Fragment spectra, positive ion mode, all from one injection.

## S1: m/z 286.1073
strong (>30%): 268.0969 [C16H14NO3+]
medium (5-30%): 184.1122 [C13H14N+] 212.1070 [C14H14NO+] 286.1074 [C16H16NO4+ precursor]
-> Likely Coumarin 343, O=C(O)c1cc2cc3c4c(c2oc1=O)CCCN4CCC3 (C16H15NO4, [M+H]+). (p = 0.81). tR 179 s.
Ranked candidates for C16H15NO4 [M+H]+: Coumarin 343, O=C(O)c1cc2cc3c4c(c2oc1=O)CCCN4CCC3: 81%; something else: 19%

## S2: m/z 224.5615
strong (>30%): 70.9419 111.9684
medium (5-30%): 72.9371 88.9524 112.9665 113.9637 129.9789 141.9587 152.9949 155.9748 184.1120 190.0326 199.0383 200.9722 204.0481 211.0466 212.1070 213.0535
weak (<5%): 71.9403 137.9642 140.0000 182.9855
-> Likely inorganic or metal-containing ion. (p = 0.65). tR 177 s.

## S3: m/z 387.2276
strong (>30%): 74.0964 [C4H12N+] 268.0969
medium (5-30%): 113.0597 [C6H9O2+] 212.1073 [C14H14NO+] 286.1073 [C16H16NO4+] 314.1384 [C18H20NO4+]
-> Likely formula C22H30N2O4 ([M+H]+, ion C22H31N2O4+). (p = 0.88). tR 174 s.

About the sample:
Organism: Mus musculus
Mass spectrometer: Q Exactive
Run details: method: C8 reverse phase, positive mode, Q Exactive ddMS2
Project: Mice GIMap Small-Intestine Positive
